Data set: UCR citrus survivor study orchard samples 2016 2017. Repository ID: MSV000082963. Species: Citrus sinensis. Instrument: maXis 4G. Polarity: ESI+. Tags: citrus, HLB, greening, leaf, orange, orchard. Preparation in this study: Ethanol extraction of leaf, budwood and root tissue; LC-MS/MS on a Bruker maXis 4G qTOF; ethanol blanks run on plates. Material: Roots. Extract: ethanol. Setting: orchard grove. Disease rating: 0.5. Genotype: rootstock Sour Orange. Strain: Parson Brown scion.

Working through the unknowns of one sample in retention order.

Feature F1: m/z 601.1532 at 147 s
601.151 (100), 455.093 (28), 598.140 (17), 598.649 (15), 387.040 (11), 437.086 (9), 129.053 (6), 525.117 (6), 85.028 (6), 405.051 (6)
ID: Tentatively Vitexin-2''-O-rhamnoside, CC1OC(OC2C(c3c(O)cc(O)c4c(=O)cc(-c5ccc(O)cc5)oc34)OC(CO)C(O)C2O)C(O)C(O)C1O or a related isomer (C27H30O14, [M+Na]+).

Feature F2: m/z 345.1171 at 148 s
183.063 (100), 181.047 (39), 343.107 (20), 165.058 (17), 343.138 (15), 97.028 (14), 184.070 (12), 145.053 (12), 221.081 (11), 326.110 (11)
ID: Ion C15H21O9+, likely [M+H]+ of C15H20O9; structure open. Some main peaks are unassigned, so the spectrum may be mixed.

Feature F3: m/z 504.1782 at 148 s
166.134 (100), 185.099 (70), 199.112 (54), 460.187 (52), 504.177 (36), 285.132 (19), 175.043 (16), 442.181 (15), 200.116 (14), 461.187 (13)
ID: Ion formula probably C22H31O13+. What was isolated is the M+1 isotope of that ion. Confidence 0.52.

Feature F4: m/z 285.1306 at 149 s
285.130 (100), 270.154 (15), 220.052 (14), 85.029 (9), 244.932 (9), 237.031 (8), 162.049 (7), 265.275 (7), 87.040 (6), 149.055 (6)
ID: By mass alone: 85.029 C4H5O2+. No formula scored well. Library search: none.

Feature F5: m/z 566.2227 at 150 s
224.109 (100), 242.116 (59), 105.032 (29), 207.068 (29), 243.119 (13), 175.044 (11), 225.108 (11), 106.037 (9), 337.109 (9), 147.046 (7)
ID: Ion formula probably C27H36NO12+.

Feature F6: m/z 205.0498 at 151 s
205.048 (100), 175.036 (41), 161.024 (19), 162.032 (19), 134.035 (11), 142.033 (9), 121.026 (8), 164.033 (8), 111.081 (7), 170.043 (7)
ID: The ion is C11H9O4+. A better scan would help confirm this.

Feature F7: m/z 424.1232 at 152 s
176.071 (100, C10H10NO2+), 424.125 (17, precursor), 177.075 (15), 262.108 (5, C14H16NO4+ loss of C5H6O6)
ID: Ion C19H22NO10+, likely [M+H]+ of C19H21NO10; structure open. Confidence 0.80.
Possible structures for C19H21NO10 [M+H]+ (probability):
  Cn1c(=O)cc(OC2OC(COC(=O)CC(=O)O)C(O)C(O)C2O)c2ccccc21 (in silico): 0.14
  none of these: 0.86

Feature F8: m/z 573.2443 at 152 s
573.242 (100, precursor), 207.064 (34, C11H11O4+), 173.062 (15), 205.136 (13), 175.040 (13, C10H7O3+), 570.310 (8), 147.043 (7, C9H7O2+), 160.076 (7, C10H10NO+), 366.145 (6), 255.030 (6)
ID: Ion formula probably C29H37N2O10+. A better scan would help confirm this. Confidence 0.71.

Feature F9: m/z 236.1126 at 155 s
159.066 (100, C7H11O4+ loss of C2H7NO2), 236.111 (34, precursor), 233.087 (13), 177.009 (12), 146.115 (11), 192.131 (10), 197.076 (10), 213.922 (10), 81.070 (10, C6H9+ loss of C3H9NO6), 154.932 (10)
ID: Likely triacetin, CC(=O)OCC(COC(C)=O)OC(C)=O (C9H14O6, [M+NH4]+). A better scan would help confirm this. Confidence 0.83.
Possible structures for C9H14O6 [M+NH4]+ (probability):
  triacetin, CC(=O)OCC(COC(C)=O)OC(C)=O: 0.83
  none of these: 0.17

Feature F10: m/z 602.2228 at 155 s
234.113 (100, C13H16NO3+), 602.222 (63, precursor), 396.167 (18, C19H26NO8+), 190.086 (17, C11H12NO2+), 235.115 (15), 397.170 (6), 216.102 (6, C13H14NO2+), 189.078 (5), 175.062 (5), 207.065 (4, C11H11O4+)
ID: Ion formula probably C30H36NO12+. Confidence 0.65.

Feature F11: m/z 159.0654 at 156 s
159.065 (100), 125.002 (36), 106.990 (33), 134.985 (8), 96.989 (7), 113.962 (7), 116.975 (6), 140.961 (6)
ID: Ion formula probably C7H11O4+.

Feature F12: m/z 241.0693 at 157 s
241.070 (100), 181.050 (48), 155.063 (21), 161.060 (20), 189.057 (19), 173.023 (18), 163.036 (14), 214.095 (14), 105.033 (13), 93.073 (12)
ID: The ion is C9H14NaO6+. A better scan would help confirm this.

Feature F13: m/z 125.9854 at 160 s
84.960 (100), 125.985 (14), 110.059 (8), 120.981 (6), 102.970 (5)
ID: Reads as calcium adduct ion (CaC3H4NO2+). Confidence 0.89.

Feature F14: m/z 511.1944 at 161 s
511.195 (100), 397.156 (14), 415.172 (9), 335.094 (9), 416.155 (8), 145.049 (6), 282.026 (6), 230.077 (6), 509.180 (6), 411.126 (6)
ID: Ion formula probably C26H32NaO9+. A better scan would help confirm this.

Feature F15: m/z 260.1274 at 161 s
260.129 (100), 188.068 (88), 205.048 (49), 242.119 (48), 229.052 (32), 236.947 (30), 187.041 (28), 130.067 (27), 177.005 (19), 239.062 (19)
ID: Ion C15H18NO3+, likely [M+H]+ of C15H17NO3; structure open.
